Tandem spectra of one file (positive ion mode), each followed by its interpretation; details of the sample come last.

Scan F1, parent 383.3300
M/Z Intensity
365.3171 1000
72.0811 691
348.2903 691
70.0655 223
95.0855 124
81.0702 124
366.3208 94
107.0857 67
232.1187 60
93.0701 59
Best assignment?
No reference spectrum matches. Formula: undetermined. Small ions: 107.0857 C8H11+, 95.0855 C7H11+, 93.0701 C7H9+, 81.0702 C6H9+, 72.0811 C4H10N+, 70.0655 C4H8N+. Often a marker: 70.0655 (proline immonium); isomers are possible. Retention time: 273 s.

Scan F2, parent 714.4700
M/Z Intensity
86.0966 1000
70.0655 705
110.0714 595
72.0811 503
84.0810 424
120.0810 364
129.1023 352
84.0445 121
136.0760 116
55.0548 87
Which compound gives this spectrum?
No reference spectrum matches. Formula: undetermined. Small ions: 136.0760 C8H10NO+, 129.1023 C6H13N2O+, 120.0810 C8H10N+, 110.0714 C5H8N3+, 86.0966 C5H12N+, 84.0810 C5H10N+, 84.0445 C4H6NO+, 72.0811 C4H10N+, 70.0655 C4H8N+, 55.0548 C4H7+. Often a marker: 120.0810 (phenylalanine immonium), 110.0714 (histidine immonium), 86.0966 (leucine or isoleucine immonium); isomers are possible. Retention time: 274 s.

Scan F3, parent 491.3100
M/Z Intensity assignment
84.0810 1000 C5H10N+
473.3009 964 C27H41N2O5+
130.0862 460 C6H12NO2+
255.1700 340 C13H23N2O3+
166.1592 239 C11H20N+
183.1865 214 C11H23N2+
128.0710 199 C6H10NO2+
405.2399 183 C22H33N2O5+
474.3049 172
128.1069 165 C7H14NO+
What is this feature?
Best ion formula, uncertain: C27H43N2O6+. Retention time: 275 s.

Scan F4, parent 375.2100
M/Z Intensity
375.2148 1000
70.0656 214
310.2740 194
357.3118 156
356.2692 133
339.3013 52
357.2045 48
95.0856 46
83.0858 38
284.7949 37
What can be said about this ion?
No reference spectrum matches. Formula: undetermined. Small ions: 95.0856 C7H11+, 83.0858 C6H11+, 70.0656 C4H8N+. Often a marker: 70.0656 (proline immonium); isomers are possible. Retention time: 275 s.

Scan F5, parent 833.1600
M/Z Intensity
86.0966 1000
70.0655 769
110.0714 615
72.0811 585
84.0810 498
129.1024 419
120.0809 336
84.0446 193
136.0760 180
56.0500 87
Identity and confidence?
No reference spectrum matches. Formula: undetermined. Small ions: 136.0760 C8H10NO+, 129.1024 C6H13N2O+, 120.0809 C8H10N+, 110.0714 C5H8N3+, 86.0966 C5H12N+, 84.0810 C5H10N+, 84.0446 C4H6NO+, 72.0811 C4H10N+, 70.0655 C4H8N+, 56.0500 C3H6N+. Often a marker: 136.0760 (tyrosine immonium), 120.0809 (phenylalanine immonium), 110.0714 (histidine immonium); isomers are possible. Retention time: 276 s.

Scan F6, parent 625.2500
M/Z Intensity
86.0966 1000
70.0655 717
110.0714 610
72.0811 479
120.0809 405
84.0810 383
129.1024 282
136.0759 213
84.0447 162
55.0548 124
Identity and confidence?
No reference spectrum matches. Formula: undetermined. Small ions: 136.0759 C8H10NO+, 129.1024 C6H13N2O+, 120.0809 C8H10N+, 110.0714 C5H8N3+, 86.0966 C5H12N+, 84.0810 C5H10N+, 84.0447 C4H6NO+, 72.0811 C4H10N+, 70.0655 C4H8N+, 55.0548 C4H7+. Often a marker: 136.0759 (tyrosine immonium), 120.0809 (phenylalanine immonium), 110.0714 (histidine immonium); isomers are possible. Retention time: 277 s.

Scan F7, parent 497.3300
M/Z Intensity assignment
131.0705 1000 C6H11O3+
59.0497 985 C3H7O+
103.0757 140 C5H11O2+
331.0811 56
117.0914 55 C6H13O2+
86.0967 49
126.0221 46
72.0810 46
Best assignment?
Ion C24H49O10+, likely [M+H]+ of C24H48O10; structure open. Retention time: 277 s.
Chance of each structure for C24H48O10 [M+H]+: CC(O)COC(C)COC(C)COC(C)COC(C)COC(C)COC(C)COC(C)C(=O)O (in silico), p=18%; CC(O)COC(C)COC(C)COC(C)C(=O)OC(C)COC(C)COC(C)COC(C)CO, p=5%; CC(O)COC(C)COC(C)COC(C)COC(C)COC(C)COC(C)COCCC(=O)O, p=4%; none of these, p=73%

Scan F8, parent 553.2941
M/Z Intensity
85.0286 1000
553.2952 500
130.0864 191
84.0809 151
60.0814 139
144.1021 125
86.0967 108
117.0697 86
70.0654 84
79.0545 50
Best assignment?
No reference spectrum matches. Ranked ion formulas (unconfirmed): C28H45N2O7S+, score 0.42. Small ions: 144.1021 C7H14NO2+, 130.0864 C6H12NO2+, 117.0697 C9H9+, 86.0967 C5H12N+, 85.0286 C4H5O2+, 84.0809 C5H10N+, 70.0654 C4H8N+, 60.0814 C3H10N+. Often a marker: 85.0286 (the acylcarnitine marker), 84.0809 (lysine or pipecolate immonium); isomers are possible. Retention time: 279 s.

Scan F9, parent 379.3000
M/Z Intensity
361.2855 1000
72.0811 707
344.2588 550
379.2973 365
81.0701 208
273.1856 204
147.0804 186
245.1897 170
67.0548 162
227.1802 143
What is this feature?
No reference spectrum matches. Formula: undetermined. Small ions: 81.0701 C6H9+, 72.0811 C4H10N+, 67.0548 C5H7+. Retention time: 279 s.

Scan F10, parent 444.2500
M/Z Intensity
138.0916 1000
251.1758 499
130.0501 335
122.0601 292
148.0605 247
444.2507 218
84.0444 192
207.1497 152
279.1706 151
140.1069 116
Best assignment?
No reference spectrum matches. Ranked ion formulas (unconfirmed): C24H34N3O5+, score 0.34. Small ions: 138.0916 C8H12NO+, 130.0501 C5H8NO3+, 122.0601 C7H8NO+, 84.0444 C4H6NO+. Often a marker: 84.0444 (glutamate or glutamine fragment); isomers are possible. Retention time: 281 s.

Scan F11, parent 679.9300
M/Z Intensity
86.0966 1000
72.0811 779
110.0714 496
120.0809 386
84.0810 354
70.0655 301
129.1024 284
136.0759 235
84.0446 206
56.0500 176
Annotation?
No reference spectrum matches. Formula: undetermined. Small ions: 136.0759 C8H10NO+, 129.1024 C6H13N2O+, 120.0809 C8H10N+, 110.0714 C5H8N3+, 86.0966 C5H12N+, 84.0810 C5H10N+, 84.0446 C4H6NO+, 72.0811 C4H10N+, 70.0655 C4H8N+, 56.0500 C3H6N+. Often a marker: 136.0759 (tyrosine immonium), 120.0809 (phenylalanine immonium), 110.0714 (histidine immonium); isomers are possible. Retention time: 283 s.

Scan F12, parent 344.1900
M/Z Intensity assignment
344.1894 1000 C17H30NO4S+ precursor
222.1855 704 C14H24NO+
240.1961 469 C14H26NO2+
155.1431 337 C10H19O+
239.1466 296 C14H23OS+
223.1697 251 C14H23O2+
96.0444 189 C5H6NO+
81.0700 155 C6H9+
95.0856 151 C7H11+
71.0859 123 C5H11+
What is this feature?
Ion C17H30NO4S+, likely [M+H]+ of C17H29NO4S; structure open. Retention time: 285 s.

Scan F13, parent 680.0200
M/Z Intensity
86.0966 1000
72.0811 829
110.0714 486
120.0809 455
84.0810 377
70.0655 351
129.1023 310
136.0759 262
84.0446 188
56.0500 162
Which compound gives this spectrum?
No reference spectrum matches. Formula: undetermined. Small ions: 136.0759 C8H10NO+, 129.1023 C6H13N2O+, 120.0809 C8H10N+, 110.0714 C5H8N3+, 86.0966 C5H12N+, 84.0810 C5H10N+, 84.0446 C4H6NO+, 72.0811 C4H10N+, 70.0655 C4H8N+, 56.0500 C3H6N+. Often a marker: 136.0759 (tyrosine immonium), 120.0809 (phenylalanine immonium), 110.0714 (histidine immonium); isomers are possible. Retention time: 285 s.

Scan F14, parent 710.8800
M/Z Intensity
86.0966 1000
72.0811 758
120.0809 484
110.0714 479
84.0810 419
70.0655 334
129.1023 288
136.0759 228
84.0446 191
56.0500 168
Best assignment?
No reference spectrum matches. Formula: undetermined. Small ions: 136.0759 C8H10NO+, 129.1023 C6H13N2O+, 120.0809 C8H10N+, 110.0714 C5H8N3+, 86.0966 C5H12N+, 84.0810 C5H10N+, 84.0446 C4H6NO+, 72.0811 C4H10N+, 70.0655 C4H8N+, 56.0500 C3H6N+. Often a marker: 136.0759 (tyrosine immonium), 120.0809 (phenylalanine immonium), 110.0714 (histidine immonium); isomers are possible. Retention time: 287 s.

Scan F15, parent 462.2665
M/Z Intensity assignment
126.0220 1000 C2H8NO3S+
337.2529 877 C24H33O+
462.2675 800 C26H40NO4S+ precursor
319.2429 481 C24H31+
209.1326 403 C16H17+
227.1431 323 C16H19O+
208.0645 245 C7H14NO4S+
199.1480 220 C15H19+
159.1170 209 C12H15+
211.1495 115
Identity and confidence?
Best ion formula, uncertain: C26H40NO4S+. Retention time: 288 s.

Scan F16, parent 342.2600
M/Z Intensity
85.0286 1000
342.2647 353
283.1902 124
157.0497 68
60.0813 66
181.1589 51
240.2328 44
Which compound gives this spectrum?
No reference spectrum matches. Formula: undetermined. Small ions: 85.0286 C4H5O2+, 60.0813 C3H10N+. Often a marker: 85.0286 (the acylcarnitine marker); isomers are possible. Retention time: 293 s.

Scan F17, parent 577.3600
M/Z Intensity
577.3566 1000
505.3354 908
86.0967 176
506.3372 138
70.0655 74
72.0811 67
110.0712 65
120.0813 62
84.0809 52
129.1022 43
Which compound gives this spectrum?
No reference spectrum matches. Formula: undetermined. Small ions: 120.0813 C8H10N+, 110.0712 C5H8N3+, 86.0967 C5H12N+, 84.0809 C5H10N+, 72.0811 C4H10N+, 70.0655 C4H8N+. Often a marker: 86.0967 (leucine or isoleucine immonium); isomers are possible. Retention time: 295 s.

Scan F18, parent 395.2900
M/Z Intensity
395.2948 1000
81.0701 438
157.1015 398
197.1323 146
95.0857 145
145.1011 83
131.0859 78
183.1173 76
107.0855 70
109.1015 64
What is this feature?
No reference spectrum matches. Formula: undetermined. Small ions: 157.1015 C12H13+, 145.1011 C11H13+, 131.0859 C10H11+, 109.1015 C8H13+, 107.0855 C8H11+, 95.0857 C7H11+, 81.0701 C6H9+. Retention time: 299 s.

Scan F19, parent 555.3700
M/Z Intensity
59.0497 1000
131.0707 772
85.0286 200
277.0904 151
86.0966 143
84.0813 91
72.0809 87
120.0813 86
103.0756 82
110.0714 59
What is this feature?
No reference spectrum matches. Formula: undetermined. Small ions: 131.0707 C6H11O3+, 120.0813 C8H10N+, 110.0714 C5H8N3+, 103.0756 C5H11O2+, 86.0966 C5H12N+, 85.0286 C4H5O2+, 84.0813 C5H10N+, 72.0809 C4H10N+, 59.0497 C3H7O+. Retention time: 299 s.

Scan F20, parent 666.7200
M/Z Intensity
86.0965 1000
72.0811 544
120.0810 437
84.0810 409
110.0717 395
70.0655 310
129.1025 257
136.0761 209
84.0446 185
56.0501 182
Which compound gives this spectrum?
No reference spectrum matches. Formula: undetermined. Small ions: 136.0761 C8H10NO+, 129.1025 C6H13N2O+, 120.0810 C8H10N+, 86.0965 C5H12N+, 84.0810 C5H10N+, 84.0446 C4H6NO+, 72.0811 C4H10N+, 70.0655 C4H8N+, 56.0501 C3H6N+. Often a marker: 136.0761 (tyrosine immonium), 120.0810 (phenylalanine immonium), 86.0965 (leucine or isoleucine immonium); isomers are possible. Retention time: 300 s.

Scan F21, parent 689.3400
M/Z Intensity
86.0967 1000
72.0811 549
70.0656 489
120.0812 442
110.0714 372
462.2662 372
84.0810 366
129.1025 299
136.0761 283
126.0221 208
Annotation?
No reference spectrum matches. Formula: undetermined. Small ions: 136.0761 C8H10NO+, 129.1025 C6H13N2O+, 120.0812 C8H10N+, 110.0714 C5H8N3+, 86.0967 C5H12N+, 84.0810 C5H10N+, 72.0811 C4H10N+, 70.0656 C4H8N+. Often a marker: 136.0761 (tyrosine immonium), 120.0812 (phenylalanine immonium), 110.0714 (histidine immonium); isomers are possible. Retention time: 300 s.

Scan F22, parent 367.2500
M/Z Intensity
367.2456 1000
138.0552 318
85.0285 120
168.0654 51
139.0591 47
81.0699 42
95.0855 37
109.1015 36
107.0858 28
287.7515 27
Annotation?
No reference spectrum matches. Formula: undetermined. Small ions: 138.0552 C7H8NO2+, 109.1015 C8H13+, 107.0858 C8H11+, 95.0855 C7H11+, 85.0285 C4H5O2+, 81.0699 C6H9+. Retention time: 303 s.

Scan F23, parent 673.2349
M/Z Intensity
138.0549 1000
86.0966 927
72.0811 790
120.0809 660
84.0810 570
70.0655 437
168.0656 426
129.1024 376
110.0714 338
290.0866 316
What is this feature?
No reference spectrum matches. Formula: undetermined. Small ions: 129.1024 C6H13N2O+, 120.0809 C8H10N+, 110.0714 C5H8N3+, 86.0966 C5H12N+, 84.0810 C5H10N+, 72.0811 C4H10N+, 70.0655 C4H8N+. Often a marker: 120.0809 (phenylalanine immonium), 110.0714 (histidine immonium), 86.0966 (leucine or isoleucine immonium); isomers are possible. Retention time: 306 s.

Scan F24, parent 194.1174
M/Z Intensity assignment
194.1177 1000 C11H16NO2+ precursor
135.0441 593 C8H7O2+
58.0656 188 C3H8N+
188.9245 59
107.0491 37 C7H7O+
148.9770 18
Identity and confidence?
[M]+ of C11H16NO2; best candidate, uncertain: (4-carboxyphenyl)methyl-trimethylazanium, C[N+](C)(C)Cc1ccc(C(=O)O)cc1. Retention time: 307 s.
Chance of each structure for C11H16NO2 [M]+: (4-carboxyphenyl)methyl-trimethylazanium, C[N+](C)(C)Cc1ccc(C(=O)O)cc1, p=58%; (3-carboxyphenyl)methyl-trimethylazanium, C[N+](C)(C)Cc1cccc(C(=O)O)c1, p=6%; none of these, p=36%

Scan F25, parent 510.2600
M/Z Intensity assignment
510.2575 1000 C26H37N3NaO6+ precursor
413.2057 409
300.1207 229
138.0529 180 C5H9NNaO2+
367.2008 140
254.1155 126 C14H17NNaO2+
86.0964 64 C5H12N+
104.1075 40 C5H14NO+
251.1367 35 C11H20N2NaO3+
248.7863 33
Which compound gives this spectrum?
Ion C26H37N3NaO6+, likely [M+Na]+ of C26H37N3O6; structure open. Retention time: 311 s.

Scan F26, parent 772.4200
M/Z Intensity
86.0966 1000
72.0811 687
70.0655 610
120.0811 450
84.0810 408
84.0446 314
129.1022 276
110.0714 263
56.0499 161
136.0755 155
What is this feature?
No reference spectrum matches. Formula: undetermined. Small ions: 120.0811 C8H10N+, 110.0714 C5H8N3+, 86.0966 C5H12N+, 84.0810 C5H10N+, 84.0446 C4H6NO+, 72.0811 C4H10N+, 70.0655 C4H8N+, 56.0499 C3H6N+. Often a marker: 120.0811 (phenylalanine immonium), 110.0714 (histidine immonium), 86.0966 (leucine or isoleucine immonium); isomers are possible. Retention time: 313 s.

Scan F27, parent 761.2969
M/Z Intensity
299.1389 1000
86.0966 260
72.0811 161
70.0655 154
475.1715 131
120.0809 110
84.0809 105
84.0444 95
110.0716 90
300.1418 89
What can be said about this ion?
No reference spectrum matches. Formula: undetermined. Small ions: 120.0809 C8H10N+, 86.0966 C5H12N+, 84.0809 C5H10N+, 84.0444 C4H6NO+, 72.0811 C4H10N+, 70.0655 C4H8N+. Often a marker: 86.0966 (leucine or isoleucine immonium), 70.0655 (proline immonium); isomers are possible. Retention time: 313 s.

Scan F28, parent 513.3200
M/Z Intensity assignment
513.3187 1000 C29H46NaO6+ precursor
327.1940 157 C19H28NaO3+
199.1088 40 C12H16NaO+
138.0559 39
219.7512 36
273.9631 36
295.7785 32
Which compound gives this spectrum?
Ion C29H46NaO6+, likely [M+Na]+ of C29H46O6; structure open. A better scan would help confirm this. Retention time: 314 s.
Chance of each structure for C29H46O6 [M+Na]+: C=C(C)C(CC(O)C(C)(O)C1CCC2C3=CC(=O)C4CC(O)C(O)CC4(C)C3CCC21C)C(C)O, p=10%; none of these, p=90%

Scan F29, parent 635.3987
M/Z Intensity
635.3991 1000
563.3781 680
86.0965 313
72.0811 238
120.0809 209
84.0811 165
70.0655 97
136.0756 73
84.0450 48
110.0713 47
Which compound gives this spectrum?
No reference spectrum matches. Formula: undetermined. Small ions: 120.0809 C8H10N+, 110.0713 C5H8N3+, 86.0965 C5H12N+, 84.0811 C5H10N+, 84.0450 C4H6NO+, 72.0811 C4H10N+, 70.0655 C4H8N+. Often a marker: 120.0809 (phenylalanine immonium), 86.0965 (leucine or isoleucine immonium), 84.0811 (lysine or pipecolate immonium); isomers are possible. Retention time: 315 s.

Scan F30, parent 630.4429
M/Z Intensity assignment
131.0704 1000 C6H11O3+
59.0496 893 C3H7O+
86.0967 240
72.0810 177
120.0809 128
84.0809 125
103.0755 124 C5H11O2+
117.0910 101 C6H13O2+
110.0713 99
70.0653 77
Annotation?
Best ion formula, uncertain: C30H64NO12+. Retention time: 315 s.

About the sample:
Organism: Mus musculus
Instrument: Q Exactive
Run details: method: reverse phase C18, positive ESI, Q Exactive; material: colon; extract: methanol-water (1:1)
Title: ABX 3D Mouse Plates 1-16
